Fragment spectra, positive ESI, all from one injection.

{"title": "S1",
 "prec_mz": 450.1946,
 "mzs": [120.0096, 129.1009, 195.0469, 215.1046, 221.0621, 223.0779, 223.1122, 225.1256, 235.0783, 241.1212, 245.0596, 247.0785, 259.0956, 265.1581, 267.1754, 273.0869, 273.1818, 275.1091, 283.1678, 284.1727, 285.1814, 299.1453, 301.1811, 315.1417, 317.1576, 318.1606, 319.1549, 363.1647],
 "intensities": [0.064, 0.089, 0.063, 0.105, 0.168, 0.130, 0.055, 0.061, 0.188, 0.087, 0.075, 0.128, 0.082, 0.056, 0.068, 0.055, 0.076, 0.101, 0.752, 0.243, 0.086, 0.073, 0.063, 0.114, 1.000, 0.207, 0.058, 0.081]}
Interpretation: C23H32NO6S+; most likely C23H31NO6S as [M+H]+. No structure assigned. Retention time: 3.9 min.
Peak formulas, by exact mass: 120.0096 C3H6NO2S+; 195.0469 C10H11O2S+; 215.1046 C14H15O2+; 221.0621 C12H13O2S+; 223.0779 C12H15O2S+; 223.1122 C13H19OS+; 225.1256 C16H17O+; 235.0783 C13H15O2S+; 247.0785 C14H15O2S+; 273.1818 C18H25O2+; 275.1091 C16H19O2S+; 285.1814 C19H25O2+; 315.1417 C19H23O2S+; 319.1549 C15H27O5S+

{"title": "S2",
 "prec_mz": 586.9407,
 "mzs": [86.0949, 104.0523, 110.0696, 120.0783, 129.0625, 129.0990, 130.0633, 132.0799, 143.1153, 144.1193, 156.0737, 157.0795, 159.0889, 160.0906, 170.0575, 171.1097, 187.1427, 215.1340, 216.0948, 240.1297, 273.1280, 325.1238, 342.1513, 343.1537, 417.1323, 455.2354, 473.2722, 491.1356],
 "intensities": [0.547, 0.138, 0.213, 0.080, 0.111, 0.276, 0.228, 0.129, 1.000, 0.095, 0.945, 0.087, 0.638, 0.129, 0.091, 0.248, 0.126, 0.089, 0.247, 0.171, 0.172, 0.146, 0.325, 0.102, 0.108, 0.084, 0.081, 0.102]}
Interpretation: Fragments with one fitting formula: 132.0799 C9H10N+, 86.0949 C5H12N+. No formula scored well. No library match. Retention time: 4.5 min.

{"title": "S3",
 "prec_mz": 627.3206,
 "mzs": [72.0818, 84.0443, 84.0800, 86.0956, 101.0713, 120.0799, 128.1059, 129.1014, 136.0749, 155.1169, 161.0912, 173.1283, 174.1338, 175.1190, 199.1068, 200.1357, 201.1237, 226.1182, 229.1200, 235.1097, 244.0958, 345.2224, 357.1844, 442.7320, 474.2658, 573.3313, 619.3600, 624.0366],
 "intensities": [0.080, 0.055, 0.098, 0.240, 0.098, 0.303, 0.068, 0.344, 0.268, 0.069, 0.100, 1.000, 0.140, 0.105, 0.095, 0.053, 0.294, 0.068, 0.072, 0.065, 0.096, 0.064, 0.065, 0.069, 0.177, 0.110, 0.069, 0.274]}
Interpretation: Fragments with one fitting formula: 120.0799 C8H10N+, 101.0713 C4H9N2O+, 86.0956 C5H12N+, 84.0800 C5H10N+, 84.0443 C4H6NO+. No formula scored well. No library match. Retention time: 3.9 min.

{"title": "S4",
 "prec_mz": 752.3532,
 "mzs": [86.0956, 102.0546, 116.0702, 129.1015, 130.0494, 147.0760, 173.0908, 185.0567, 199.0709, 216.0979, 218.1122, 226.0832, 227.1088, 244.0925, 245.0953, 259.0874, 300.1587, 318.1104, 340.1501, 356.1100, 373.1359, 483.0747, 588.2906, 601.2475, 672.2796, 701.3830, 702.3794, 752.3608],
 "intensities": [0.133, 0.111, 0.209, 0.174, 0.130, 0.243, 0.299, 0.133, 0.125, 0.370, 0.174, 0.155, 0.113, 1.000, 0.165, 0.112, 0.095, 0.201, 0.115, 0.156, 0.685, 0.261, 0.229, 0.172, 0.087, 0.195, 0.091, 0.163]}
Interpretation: Fragments with one fitting formula: 116.0702 C5H10NO2+, 102.0546 C4H8NO2+, 86.0956 C5H12N+. No formula scored well. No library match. Retention time: 4.0 min.

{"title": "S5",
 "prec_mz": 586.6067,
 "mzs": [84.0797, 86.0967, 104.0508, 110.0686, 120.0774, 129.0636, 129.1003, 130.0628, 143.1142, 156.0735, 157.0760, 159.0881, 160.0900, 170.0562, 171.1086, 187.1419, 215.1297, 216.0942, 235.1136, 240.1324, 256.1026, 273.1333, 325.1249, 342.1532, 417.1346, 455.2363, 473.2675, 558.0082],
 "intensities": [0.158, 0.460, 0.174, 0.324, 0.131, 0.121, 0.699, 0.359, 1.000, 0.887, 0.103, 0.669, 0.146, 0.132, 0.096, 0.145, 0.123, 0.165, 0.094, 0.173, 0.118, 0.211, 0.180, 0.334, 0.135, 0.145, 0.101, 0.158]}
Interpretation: Fragments with one fitting formula: 86.0967 C5H12N+, 84.0797 C5H10N+. No formula scored well. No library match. Retention time: 4.5 min.

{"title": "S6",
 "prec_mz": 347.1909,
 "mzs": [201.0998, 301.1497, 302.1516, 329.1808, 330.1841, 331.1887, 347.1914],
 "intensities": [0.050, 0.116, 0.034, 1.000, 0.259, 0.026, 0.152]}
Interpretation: C19H27N2O4+; most likely C19H26N2O4 as [M+H]+. No structure assigned. Retention time: 4.4 min.
Peak formulas, by exact mass: 201.0998 C12H13N2O+; 301.1497 C17H21N2O3+; 329.1808 C19H25N2O3+; 347.1914 C19H27N2O4+ (precursor)
Ranked candidates for C19H26N2O4 [M+H]+: 0.36 CCOC(=O)C1CCN(CC(O)c2c[nH]c3ccc(OC)cc23)CC1; 0.04 OC1(c2ccc(N3CC4CCC(C3)O4)cn2)CCC2(CC1)OCCO2; 0.60 not listed

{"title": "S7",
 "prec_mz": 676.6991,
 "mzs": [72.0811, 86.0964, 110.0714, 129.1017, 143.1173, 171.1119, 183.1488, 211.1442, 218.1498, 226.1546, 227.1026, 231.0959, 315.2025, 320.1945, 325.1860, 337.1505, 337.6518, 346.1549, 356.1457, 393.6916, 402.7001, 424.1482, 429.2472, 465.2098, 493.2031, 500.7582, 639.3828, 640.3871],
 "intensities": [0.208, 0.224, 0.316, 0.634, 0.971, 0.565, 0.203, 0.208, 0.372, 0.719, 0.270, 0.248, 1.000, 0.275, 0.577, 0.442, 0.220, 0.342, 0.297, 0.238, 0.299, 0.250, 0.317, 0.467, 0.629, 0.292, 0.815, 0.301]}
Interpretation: Fragments with one fitting formula: 86.0964 C5H12N+, 72.0811 C4H10N+. No formula scored well. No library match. Retention time: 3.9 min.

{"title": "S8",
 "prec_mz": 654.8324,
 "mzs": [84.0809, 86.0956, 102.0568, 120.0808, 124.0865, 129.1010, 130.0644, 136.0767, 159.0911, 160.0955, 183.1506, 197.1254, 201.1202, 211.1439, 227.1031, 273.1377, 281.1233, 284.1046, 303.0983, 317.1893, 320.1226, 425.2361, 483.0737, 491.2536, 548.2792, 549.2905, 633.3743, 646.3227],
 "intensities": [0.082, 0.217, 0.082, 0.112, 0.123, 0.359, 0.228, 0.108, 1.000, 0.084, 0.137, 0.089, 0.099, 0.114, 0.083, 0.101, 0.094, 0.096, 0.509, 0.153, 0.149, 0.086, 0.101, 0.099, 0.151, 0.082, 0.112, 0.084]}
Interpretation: Fragments with one fitting formula: 130.0644 C9H8N+, 86.0956 C5H12N+, 84.0809 C5H10N+. No formula scored well. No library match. Retention time: 4.0 min.

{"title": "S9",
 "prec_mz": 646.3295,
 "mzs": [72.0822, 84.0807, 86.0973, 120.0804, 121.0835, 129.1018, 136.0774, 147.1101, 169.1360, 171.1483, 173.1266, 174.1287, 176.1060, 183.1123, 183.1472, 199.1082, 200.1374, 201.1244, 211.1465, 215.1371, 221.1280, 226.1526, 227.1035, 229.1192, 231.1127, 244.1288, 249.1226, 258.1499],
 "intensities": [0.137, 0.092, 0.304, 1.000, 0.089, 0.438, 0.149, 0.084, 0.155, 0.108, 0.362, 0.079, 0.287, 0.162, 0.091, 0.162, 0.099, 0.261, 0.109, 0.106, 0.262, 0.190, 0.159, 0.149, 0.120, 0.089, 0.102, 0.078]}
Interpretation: Fragments with one fitting formula: 147.1101 C6H15N2O2+, 120.0804 C8H10N+, 84.0807 C5H10N+. No formula scored well. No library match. Retention time: 4.1 min.

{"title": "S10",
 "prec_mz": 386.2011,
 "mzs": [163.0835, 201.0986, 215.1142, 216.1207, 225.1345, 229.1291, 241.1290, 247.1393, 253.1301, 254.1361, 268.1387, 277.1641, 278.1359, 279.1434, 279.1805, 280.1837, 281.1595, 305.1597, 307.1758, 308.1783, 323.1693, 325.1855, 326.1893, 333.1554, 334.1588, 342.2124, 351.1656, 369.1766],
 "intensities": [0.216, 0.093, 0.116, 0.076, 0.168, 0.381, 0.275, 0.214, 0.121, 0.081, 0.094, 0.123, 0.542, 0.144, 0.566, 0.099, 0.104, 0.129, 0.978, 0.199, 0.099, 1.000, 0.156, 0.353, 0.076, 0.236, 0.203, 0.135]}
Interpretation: Mass differences fit NH3 to 369.1766, H2O + NH3 to 351.1656, CO2 to 342.2124. No formula scored well. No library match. Retention time: 4.2 min.

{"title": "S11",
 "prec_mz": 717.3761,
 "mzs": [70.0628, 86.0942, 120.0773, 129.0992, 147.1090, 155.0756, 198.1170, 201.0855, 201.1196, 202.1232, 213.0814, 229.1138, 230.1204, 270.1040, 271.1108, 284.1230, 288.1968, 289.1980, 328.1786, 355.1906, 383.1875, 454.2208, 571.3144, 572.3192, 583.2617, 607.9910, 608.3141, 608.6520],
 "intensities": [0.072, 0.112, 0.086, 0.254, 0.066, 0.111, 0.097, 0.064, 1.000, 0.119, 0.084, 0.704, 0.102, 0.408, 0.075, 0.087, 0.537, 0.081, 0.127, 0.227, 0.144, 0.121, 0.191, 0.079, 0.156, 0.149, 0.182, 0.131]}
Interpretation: Mass differences fit C6H10O4 to 571.3144. Fragments with one fitting formula: 86.0942 C5H12N+. No formula scored well. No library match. Retention time: 4.3 min.

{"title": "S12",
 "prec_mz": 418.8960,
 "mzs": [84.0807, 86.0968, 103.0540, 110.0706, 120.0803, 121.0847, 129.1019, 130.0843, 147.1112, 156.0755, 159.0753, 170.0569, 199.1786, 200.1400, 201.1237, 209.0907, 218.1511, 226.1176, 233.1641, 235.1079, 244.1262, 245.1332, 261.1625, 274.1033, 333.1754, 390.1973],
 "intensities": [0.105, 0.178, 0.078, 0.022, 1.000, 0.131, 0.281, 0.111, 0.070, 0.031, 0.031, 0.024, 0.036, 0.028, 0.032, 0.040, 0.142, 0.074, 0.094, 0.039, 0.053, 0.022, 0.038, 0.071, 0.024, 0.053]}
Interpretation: Fragments with one fitting formula: 120.0803 C8H10N+, 103.0540 C8H7+, 86.0968 C5H12N+, 84.0807 C5H10N+. No formula scored well. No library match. Retention time: 4.0 min.

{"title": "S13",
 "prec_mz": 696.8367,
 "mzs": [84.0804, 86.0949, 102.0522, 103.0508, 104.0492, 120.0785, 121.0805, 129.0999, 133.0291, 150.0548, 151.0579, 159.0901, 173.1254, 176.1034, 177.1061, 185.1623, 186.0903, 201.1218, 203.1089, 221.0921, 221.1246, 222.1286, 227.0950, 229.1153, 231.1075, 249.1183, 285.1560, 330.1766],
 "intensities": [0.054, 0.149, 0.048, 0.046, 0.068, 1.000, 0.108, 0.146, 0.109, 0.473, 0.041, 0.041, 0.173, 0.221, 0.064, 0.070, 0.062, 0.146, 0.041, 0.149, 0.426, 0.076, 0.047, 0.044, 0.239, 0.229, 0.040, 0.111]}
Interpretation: Fragments with one fitting formula: 104.0492 C7H6N+, 86.0949 C5H12N+, 84.0804 C5H10N+. No formula scored well. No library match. Retention time: 4.3 min.

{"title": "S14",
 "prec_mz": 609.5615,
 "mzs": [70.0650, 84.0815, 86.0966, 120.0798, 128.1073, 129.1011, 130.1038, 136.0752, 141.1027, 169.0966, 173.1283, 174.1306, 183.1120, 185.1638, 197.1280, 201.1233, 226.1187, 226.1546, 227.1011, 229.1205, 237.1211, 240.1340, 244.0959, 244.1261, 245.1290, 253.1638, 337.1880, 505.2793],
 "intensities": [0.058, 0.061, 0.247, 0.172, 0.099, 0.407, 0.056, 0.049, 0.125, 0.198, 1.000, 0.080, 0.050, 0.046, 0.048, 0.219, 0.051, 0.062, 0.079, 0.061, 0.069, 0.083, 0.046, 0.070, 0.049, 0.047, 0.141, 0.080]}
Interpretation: Fragments with one fitting formula: 128.1073 C7H14NO+, 120.0798 C8H10N+, 86.0966 C5H12N+, 84.0815 C5H10N+, 70.0650 C4H8N+. No formula scored well. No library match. Retention time: 3.9 min.

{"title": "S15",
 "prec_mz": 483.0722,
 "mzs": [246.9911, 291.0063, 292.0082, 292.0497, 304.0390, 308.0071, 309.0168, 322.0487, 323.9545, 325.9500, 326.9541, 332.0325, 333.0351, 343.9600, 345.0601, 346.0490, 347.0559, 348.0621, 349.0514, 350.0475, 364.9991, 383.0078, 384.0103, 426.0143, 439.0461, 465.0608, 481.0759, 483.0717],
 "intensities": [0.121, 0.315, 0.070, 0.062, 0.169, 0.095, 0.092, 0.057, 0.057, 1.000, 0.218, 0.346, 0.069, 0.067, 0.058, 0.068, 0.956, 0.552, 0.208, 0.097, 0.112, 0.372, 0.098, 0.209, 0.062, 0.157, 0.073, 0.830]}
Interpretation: Mass differences fit H2O to 465.0608. Tentative formulas, best first: C14H20N4O13P+ (97% of fragment height). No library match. Retention time: 4.0 min.

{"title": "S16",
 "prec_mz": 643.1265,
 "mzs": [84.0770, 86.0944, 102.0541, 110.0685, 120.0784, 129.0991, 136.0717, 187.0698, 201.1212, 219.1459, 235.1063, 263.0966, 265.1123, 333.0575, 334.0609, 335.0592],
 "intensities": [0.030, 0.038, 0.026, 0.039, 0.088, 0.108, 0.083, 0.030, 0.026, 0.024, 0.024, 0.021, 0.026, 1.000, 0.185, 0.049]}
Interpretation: Best ion formula, uncertain: C24H28N8NaO8S2+. This scan alone may not settle the call. Retention time: 4.3 min.

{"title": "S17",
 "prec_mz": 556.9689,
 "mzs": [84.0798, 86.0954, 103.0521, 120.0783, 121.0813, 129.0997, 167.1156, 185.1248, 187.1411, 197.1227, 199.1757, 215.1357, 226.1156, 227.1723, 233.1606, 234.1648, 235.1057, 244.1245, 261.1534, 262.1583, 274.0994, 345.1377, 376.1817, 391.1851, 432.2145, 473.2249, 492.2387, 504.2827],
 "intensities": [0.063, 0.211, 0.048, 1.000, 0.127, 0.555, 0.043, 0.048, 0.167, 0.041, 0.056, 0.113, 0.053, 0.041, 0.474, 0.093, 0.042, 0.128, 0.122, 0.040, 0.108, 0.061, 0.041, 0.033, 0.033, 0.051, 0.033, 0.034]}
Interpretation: Fragments with one fitting formula: 86.0954 C5H12N+, 84.0798 C5H10N+. No formula scored well. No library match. Retention time: 4.3 min.

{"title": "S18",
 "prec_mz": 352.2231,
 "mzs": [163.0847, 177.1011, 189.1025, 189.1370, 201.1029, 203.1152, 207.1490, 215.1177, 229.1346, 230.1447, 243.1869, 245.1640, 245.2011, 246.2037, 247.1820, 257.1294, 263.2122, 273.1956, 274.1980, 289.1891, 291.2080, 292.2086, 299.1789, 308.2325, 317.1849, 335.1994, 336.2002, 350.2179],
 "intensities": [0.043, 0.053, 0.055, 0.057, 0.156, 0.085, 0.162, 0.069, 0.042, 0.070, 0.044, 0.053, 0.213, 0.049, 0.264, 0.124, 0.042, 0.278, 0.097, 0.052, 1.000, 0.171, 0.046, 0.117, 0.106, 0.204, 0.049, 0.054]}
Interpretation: Mass differences fit H2O + NH3 to 317.1849, CO2 to 308.2325. Tentative formulas, best first: C16H35NO5P+ (79% of fragment height). Under C16H35NO5P+: main product ions: 317.1849 C16H30O4P+, 308.2325 C15H35NO3P+, 291.2080 C15H32O3P+, 289.1891 C15H30O3P+, 257.1294 C13H22O3P+. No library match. Retention time: 4.1 min.

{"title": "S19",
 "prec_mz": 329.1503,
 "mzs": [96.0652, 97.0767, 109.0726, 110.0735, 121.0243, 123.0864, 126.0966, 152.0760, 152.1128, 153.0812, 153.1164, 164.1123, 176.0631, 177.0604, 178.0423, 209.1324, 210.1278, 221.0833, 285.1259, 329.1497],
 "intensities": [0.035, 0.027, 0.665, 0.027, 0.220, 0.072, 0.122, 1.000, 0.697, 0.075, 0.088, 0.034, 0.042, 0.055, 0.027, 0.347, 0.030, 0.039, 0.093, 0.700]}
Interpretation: Best ion formula, uncertain: C18H21N2O4+. This scan alone may not settle the call. Retention time: 4.1 min.

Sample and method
Source given for the study: food metagenome
MS platform: maXis
This injection: material: turkey; extract: ethanol; method: C18 reversed-phase UHPLC, maXis Impact, positive mode
Project: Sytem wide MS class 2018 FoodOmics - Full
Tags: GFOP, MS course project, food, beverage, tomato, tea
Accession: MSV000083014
